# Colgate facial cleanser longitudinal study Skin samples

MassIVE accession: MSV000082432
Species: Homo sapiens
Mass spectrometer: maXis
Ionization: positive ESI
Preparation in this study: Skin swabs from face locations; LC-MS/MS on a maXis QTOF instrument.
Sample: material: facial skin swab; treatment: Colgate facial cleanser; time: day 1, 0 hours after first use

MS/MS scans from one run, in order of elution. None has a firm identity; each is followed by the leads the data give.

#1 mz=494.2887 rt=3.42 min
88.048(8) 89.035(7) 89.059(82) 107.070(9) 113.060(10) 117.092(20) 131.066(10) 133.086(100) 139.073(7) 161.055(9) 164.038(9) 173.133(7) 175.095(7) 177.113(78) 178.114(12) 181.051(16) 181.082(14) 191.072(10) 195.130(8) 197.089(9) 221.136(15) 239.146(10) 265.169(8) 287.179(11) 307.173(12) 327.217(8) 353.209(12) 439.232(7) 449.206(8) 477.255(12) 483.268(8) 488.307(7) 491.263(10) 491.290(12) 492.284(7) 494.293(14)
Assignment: By mass alone: 173.133 C13H17+, 117.092 C6H13O2+, 107.070 C4H11O3+, 89.059 C4H9O2+. Formula: undetermined. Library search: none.

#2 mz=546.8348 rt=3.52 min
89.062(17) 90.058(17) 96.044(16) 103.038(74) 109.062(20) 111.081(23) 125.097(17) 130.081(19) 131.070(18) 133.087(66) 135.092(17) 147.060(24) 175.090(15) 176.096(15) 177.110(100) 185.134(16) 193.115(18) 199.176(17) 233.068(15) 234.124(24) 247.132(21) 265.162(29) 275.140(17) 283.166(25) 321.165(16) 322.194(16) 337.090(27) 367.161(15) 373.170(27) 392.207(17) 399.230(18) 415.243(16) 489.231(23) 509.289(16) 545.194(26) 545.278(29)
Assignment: By mass alone: 125.097 C8H13O+, 111.081 C7H11O+, 103.038 C4H7O3+. Formula: undetermined. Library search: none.

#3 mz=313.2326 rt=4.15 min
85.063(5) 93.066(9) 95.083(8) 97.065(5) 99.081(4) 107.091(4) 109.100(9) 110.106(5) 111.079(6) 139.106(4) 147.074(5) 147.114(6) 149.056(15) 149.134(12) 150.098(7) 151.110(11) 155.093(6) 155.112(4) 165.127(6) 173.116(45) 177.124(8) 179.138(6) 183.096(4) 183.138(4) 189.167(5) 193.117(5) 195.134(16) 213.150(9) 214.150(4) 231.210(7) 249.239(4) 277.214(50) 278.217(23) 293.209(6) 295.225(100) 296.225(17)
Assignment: Tentative formulas, best first: C16H34NaO4+ 0.08. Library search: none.

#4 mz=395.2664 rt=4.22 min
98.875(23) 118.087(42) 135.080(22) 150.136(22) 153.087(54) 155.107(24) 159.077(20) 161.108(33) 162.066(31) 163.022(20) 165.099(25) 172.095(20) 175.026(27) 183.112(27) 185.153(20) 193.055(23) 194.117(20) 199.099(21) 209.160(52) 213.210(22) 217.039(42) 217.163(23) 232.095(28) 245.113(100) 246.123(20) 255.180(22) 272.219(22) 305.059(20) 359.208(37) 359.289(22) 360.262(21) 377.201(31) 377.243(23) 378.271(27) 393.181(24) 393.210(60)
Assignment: Mass differences fit HCl to 359.289. Formula: undetermined. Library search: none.

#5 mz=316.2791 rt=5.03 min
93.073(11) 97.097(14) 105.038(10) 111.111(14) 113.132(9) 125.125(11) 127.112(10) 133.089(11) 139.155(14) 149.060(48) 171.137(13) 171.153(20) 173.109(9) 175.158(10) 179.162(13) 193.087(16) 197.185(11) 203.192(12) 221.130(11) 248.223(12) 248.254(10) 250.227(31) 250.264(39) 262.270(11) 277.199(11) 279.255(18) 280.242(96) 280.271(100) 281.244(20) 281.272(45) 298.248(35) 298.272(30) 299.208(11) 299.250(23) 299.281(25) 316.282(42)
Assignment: By mass alone: 113.132 C8H17+. Formula: undetermined. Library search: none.

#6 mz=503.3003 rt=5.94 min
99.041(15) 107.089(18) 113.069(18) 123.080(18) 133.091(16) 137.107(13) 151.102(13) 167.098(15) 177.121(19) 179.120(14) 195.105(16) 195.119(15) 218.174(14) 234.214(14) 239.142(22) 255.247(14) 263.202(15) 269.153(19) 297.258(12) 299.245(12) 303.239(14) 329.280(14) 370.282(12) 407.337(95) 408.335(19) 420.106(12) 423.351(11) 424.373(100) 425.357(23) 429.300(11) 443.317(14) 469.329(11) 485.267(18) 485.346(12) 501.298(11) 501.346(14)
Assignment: Mass differences fit C2H2O3 to 429.300. By mass alone: 137.107 C8H13N2+. Formula: undetermined. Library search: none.

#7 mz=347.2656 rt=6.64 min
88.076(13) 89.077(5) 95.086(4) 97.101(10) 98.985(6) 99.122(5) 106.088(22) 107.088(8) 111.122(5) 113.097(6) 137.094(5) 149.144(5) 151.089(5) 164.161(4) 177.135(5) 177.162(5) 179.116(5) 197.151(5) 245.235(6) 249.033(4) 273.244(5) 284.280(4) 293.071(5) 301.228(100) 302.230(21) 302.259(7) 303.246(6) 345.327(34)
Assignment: By mass alone: 113.097 C7H13O+, 97.101 C7H13+, 88.076 C4H10NO+. Formula: undetermined. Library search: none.

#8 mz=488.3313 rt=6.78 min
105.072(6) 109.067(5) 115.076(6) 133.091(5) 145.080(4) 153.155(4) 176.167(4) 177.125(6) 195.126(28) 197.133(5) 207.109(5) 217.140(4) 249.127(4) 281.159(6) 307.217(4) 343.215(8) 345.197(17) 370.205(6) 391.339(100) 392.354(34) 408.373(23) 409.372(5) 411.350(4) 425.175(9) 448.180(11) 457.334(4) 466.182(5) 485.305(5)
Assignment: Mass differences fit SO3 to 408.373. By mass alone: 115.076 C6H11O2+. Formula: undetermined. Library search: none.
